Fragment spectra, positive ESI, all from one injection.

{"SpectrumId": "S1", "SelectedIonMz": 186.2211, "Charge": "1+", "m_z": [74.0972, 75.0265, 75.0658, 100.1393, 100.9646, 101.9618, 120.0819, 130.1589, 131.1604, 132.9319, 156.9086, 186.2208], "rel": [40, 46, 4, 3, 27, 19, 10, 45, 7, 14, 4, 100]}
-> Composition C12H28N+; not identified further. Observed at 962 s.

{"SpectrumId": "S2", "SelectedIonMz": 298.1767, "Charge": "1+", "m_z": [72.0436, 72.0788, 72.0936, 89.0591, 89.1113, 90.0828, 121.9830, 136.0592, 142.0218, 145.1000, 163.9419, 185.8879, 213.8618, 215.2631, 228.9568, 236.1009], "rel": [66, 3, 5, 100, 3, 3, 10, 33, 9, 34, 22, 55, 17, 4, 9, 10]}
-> No confident match or formula. Observed at 962 s.

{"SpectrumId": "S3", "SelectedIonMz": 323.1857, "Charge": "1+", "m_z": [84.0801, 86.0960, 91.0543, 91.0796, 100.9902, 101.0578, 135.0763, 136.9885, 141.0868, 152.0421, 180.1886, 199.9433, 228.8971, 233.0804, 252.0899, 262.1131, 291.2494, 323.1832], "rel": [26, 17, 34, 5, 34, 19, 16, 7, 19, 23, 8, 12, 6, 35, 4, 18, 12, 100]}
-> Unassigned. Observed at 964 s.

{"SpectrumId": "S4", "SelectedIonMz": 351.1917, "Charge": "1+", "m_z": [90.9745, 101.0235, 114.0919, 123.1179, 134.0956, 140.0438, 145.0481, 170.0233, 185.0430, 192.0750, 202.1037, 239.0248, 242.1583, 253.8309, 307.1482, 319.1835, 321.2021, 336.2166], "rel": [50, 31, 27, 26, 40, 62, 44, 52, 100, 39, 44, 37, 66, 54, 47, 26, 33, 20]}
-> Unassigned. Observed at 965 s.

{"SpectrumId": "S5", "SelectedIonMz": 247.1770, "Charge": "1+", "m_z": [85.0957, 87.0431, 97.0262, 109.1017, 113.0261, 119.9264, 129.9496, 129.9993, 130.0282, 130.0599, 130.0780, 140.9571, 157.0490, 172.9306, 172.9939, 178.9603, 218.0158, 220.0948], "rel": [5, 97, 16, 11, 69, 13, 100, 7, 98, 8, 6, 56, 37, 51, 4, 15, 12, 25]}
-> No annotation. Observed at 968 s.

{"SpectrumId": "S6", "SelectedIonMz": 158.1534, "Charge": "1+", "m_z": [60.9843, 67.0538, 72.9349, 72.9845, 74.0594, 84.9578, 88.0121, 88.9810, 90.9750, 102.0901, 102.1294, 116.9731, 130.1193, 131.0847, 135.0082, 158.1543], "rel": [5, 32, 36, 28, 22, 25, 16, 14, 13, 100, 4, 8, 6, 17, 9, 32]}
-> Tentative composition C9H20NO+. This scan alone may not settle the call. Observed at 970 s.

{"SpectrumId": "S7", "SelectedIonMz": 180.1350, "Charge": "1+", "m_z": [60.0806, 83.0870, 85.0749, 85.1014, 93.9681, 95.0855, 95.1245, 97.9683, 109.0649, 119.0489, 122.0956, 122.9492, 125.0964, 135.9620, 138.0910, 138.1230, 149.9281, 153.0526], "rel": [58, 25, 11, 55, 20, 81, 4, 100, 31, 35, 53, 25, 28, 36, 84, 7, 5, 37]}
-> Tentative composition C9H19NNaO+. Another ion of the same compound would help confirm this. Some main peaks are unassigned, so the spectrum may be mixed. Observed at 970 s.

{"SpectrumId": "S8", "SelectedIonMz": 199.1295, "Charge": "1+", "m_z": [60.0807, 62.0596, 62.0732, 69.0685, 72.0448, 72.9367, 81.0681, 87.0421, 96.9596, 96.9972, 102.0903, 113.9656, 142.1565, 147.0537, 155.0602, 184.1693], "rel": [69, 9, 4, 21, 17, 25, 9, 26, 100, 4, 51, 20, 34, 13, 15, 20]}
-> Not annotated. Observed at 970 s.

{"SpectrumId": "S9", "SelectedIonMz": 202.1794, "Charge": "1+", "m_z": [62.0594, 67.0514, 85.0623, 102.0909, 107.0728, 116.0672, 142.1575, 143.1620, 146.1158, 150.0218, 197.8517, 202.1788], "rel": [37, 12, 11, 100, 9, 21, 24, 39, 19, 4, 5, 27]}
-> [M+H]+ of C11H23NO2, probably 4-Hydroxy-1-(2-hydroxyethyl)-2,2,6,6-tetramethylpiperidine, CC1(C)CC(O)CC(C)(C)N1CCO. This scan alone may not settle the call. Observed at 971 s.
Peak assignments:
m/z 62.0594 C2H8NO+
m/z 102.0909 C5H12NO+
m/z 202.1788 C11H24NO2+ (precursor)
Possible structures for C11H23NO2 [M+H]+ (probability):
4-Hydroxy-1-(2-hydroxyethyl)-2,2,6,6-tetramethylpiperidine, CC1(C)CC(O)CC(C)(C)N1CCO, p=0.77
not listed, p=0.23

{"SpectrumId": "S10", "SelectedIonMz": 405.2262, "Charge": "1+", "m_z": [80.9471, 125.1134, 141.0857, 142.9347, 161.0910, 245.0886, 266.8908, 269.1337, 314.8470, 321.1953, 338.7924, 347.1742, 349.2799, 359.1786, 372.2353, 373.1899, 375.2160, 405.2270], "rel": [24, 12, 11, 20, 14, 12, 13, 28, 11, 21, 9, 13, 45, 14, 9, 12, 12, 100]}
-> Neutral losses: CH2O to 375.2160. Observed at 973 s.

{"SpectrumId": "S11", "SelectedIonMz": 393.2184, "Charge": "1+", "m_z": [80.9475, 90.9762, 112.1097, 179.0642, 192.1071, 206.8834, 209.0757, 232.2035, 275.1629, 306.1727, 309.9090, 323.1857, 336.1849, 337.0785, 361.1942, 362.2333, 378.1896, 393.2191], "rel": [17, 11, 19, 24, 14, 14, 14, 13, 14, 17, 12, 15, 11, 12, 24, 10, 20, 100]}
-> Unknown. Observed at 976 s.

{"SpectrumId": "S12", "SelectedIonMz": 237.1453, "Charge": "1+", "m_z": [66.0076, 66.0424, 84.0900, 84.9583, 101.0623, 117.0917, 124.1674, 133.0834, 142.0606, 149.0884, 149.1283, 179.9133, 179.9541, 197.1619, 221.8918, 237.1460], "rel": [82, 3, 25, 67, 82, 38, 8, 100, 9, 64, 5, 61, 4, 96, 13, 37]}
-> No annotation. Observed at 976 s.

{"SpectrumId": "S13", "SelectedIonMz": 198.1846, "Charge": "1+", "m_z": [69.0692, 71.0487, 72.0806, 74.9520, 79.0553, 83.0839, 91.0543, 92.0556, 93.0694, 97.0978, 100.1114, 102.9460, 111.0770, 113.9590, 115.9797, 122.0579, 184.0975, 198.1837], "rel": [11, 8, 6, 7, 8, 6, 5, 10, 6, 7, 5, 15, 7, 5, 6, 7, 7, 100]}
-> Tentative composition C12H24NO+. Observed at 978 s.

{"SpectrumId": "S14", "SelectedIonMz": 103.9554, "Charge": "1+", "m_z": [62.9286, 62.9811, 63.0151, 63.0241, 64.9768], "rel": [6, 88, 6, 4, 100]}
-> Likely inorganic or metal-containing ion. Observed at 989 s.

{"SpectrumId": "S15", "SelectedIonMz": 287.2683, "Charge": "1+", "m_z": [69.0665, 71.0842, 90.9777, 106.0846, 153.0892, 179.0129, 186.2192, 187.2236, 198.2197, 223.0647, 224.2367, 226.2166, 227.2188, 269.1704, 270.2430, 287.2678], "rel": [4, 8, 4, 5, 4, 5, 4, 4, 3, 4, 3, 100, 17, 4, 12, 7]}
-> Tentative composition C16H35N2O2+. This scan alone may not settle the call. Observed at 991 s.
Peak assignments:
m/z 226.2166 C14H28NO+ (C2H7NO lost)
m/z 270.2430 C16H32NO2+ (NH3 lost)
m/z 287.2678 C16H35N2O2+ (precursor)

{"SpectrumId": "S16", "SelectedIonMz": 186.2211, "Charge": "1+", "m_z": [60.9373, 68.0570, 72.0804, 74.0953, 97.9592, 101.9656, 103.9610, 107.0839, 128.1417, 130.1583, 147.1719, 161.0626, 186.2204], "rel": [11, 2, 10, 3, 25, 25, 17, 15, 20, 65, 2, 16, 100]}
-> Composition C12H28N+; not identified further. Observed at 992 s.

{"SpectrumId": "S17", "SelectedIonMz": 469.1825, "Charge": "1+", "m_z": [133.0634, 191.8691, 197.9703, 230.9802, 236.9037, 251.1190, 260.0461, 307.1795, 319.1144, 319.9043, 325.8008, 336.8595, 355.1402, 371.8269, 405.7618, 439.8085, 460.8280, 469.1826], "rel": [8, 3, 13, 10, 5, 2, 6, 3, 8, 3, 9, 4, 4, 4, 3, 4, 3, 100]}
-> Tentative composition C24H30NaO8+. This scan alone may not settle the call. Observed at 992 s.

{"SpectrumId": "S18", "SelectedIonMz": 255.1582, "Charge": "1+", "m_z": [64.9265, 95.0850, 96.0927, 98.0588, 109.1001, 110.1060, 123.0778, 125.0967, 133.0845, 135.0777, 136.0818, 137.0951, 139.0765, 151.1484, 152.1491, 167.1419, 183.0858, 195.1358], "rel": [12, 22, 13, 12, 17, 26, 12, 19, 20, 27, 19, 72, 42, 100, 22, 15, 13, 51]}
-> Tentative composition C14H23O4+. Observed at 994 s.

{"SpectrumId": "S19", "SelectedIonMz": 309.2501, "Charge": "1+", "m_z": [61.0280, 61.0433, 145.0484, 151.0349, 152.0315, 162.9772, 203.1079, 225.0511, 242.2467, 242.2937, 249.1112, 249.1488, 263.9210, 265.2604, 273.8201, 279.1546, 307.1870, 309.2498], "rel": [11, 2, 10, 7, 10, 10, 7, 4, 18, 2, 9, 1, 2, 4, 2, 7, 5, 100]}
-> Tentative composition C16H34N2NaO2+. Another ion of the same compound would help confirm this. Observed at 994 s.

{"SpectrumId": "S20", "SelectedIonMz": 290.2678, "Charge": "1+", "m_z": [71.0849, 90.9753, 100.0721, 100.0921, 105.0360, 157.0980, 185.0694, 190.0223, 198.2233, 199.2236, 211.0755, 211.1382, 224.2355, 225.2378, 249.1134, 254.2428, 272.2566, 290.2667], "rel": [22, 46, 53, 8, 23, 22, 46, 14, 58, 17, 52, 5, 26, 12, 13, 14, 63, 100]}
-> Tentative composition C16H36NO3+. This scan alone may not settle the call. Some main peaks are unassigned, so the spectrum may be mixed. Observed at 995 s.

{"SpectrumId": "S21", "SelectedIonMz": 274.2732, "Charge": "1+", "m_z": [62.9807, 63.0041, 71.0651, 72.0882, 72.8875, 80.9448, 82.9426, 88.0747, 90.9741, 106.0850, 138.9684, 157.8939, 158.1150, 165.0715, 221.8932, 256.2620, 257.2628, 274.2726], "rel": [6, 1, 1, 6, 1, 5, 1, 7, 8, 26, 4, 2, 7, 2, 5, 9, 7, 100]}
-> Composition C16H36NO2+; not identified further. Observed at 997 s.

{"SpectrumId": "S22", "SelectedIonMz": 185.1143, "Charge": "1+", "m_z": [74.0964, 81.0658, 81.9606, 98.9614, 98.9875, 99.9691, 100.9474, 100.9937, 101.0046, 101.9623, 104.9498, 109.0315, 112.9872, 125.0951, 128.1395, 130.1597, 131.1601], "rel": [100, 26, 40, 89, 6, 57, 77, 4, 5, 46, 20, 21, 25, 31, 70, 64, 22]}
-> No annotation. Observed at 997 s.

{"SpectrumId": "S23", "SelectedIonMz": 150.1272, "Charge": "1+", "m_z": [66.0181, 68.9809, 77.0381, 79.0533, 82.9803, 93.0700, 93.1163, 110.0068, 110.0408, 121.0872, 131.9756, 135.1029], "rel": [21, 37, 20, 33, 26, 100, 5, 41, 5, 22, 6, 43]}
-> Composition C10H16N+; not identified further. Observed at 998 s.

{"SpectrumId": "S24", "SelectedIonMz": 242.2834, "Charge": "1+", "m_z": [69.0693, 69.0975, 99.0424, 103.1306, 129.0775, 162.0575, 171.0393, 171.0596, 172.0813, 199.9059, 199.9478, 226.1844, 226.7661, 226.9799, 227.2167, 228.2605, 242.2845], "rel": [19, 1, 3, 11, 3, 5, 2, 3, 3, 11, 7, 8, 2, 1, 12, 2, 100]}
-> Tentative composition C16H36N+. Observed at 1000 s.

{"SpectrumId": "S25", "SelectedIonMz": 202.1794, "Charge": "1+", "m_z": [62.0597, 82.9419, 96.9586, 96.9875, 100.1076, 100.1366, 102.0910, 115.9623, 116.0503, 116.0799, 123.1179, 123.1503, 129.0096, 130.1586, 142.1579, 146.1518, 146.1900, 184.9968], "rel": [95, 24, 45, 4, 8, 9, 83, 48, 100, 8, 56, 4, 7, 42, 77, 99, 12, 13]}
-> Tentative composition C11H24NO2+. Observed at 1000 s.

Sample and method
Source: Homo sapiens
Mass spectrometer: 6540 Q-TOF LC/MS
Time: 16 h
Treatment: IL-12/IL-18 plus anti-CD3/CD28
Material: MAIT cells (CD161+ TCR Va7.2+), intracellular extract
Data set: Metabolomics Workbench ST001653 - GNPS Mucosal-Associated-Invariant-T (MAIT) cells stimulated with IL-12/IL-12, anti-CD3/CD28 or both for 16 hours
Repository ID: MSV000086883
